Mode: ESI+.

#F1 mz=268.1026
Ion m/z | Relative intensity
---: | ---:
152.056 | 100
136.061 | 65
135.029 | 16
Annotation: Precursor loses C5H8O4 to 136.061. Peaks explained: 152.056 C5H6N5O+, 135.029 C5H3N4O+. [M+H]+ of C10H13N5O4; probably Adenosine, Nc1ncnc2c1ncn2C1OC(CO)C(O)C1O or a near isomer. Estimated probability 0.83. Retention time: 0.7 min.
Possible structures for C10H13N5O4 [M+H]+ (probability): Adenosine, Nc1ncnc2c1ncn2C1OC(CO)C(O)C1O 41%; none of these 59%

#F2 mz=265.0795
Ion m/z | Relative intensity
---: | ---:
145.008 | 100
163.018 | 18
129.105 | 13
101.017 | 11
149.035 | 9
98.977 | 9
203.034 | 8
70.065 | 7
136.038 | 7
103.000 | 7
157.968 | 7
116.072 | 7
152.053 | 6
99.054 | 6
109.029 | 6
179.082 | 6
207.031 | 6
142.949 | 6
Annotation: Tentative composition C10H14N2NaO5+. Another ion of the same compound would help confirm this. Much of the strong signal is not assigned to this ion. Retention time: 0.9 min.

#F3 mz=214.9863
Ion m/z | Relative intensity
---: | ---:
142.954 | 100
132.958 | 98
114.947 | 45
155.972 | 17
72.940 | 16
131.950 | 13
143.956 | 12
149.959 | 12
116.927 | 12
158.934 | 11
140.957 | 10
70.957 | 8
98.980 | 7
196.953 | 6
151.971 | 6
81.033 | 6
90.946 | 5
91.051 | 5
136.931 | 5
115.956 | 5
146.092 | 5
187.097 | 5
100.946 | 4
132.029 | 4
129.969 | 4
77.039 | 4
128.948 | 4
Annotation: Reads as inorganic or metal-containing ion. Estimated probability 0.80. Retention time: 1.0 min.

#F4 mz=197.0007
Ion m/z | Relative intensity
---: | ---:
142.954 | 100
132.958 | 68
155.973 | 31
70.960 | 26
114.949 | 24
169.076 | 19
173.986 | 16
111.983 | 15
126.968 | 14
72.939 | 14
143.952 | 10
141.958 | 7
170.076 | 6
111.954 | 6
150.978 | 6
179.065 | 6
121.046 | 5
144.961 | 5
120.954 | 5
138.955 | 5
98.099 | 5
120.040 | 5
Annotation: Reads as inorganic or metal-containing ion. Estimated probability 0.80. Retention time: 1.2 min.

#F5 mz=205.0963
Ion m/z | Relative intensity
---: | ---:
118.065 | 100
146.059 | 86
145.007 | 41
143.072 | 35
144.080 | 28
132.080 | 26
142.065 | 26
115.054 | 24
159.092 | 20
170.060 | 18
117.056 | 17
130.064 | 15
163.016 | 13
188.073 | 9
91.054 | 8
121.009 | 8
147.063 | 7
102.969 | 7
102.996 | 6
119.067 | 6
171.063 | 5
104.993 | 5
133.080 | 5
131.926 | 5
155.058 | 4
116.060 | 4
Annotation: Precursor loses H2O + NH3 to 170.060, C2H5NO2 to 130.064. Main product ions: 146.059 C9H8NO+, 144.080 C10H10N+, 142.065 C10H8N+, 132.080 C9H10N+, 118.065 C8H8N+, 115.054 C9H7+. Tentatively Tryptophan, NC(Cc1c[nH]c2ccccc12)C(=O)O (C11H12N2O2, [M+H]+). Likely class: Indoles and derivatives. Estimated probability 0.70. Retention time: 1.3 min.
Possible structures for C11H12N2O2 [M+H]+ (probability): Tryptophan, NC(Cc1c[nH]c2ccccc12)C(=O)O 70%; none of these 30%

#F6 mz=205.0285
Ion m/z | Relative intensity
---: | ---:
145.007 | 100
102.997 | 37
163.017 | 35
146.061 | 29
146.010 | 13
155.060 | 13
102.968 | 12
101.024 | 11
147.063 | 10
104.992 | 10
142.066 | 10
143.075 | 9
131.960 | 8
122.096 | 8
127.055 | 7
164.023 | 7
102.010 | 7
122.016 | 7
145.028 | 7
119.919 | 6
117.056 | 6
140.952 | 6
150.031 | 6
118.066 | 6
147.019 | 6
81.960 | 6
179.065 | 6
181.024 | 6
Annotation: Precursor loses C2H4O2 to 145.007. No confident formula. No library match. Retention time: 1.6 min.

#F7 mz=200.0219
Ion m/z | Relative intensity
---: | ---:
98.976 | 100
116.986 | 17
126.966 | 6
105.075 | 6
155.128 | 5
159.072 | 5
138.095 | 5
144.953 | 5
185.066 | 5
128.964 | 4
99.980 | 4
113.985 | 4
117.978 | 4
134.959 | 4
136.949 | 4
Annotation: Reads as inorganic or metal-containing ion. This scan alone may not settle the call. Estimated probability 0.76. Retention time: 1.7 min.

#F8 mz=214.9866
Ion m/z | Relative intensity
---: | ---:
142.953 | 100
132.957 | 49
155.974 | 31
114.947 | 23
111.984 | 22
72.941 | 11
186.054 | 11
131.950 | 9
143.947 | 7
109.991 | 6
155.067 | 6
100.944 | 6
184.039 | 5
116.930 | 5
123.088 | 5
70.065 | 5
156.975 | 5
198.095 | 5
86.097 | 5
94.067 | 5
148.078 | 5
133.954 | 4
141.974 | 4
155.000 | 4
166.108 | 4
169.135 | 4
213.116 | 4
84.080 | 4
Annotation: Reads as inorganic or metal-containing ion. Estimated probability 0.80. Retention time: 2.0 min.

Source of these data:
Mass spectrometer: impact
Medium: SCFM2 artificial sputum medium
Time: 72 h
Run type: medium control
Setting: static 24-well plate, 37 C
Data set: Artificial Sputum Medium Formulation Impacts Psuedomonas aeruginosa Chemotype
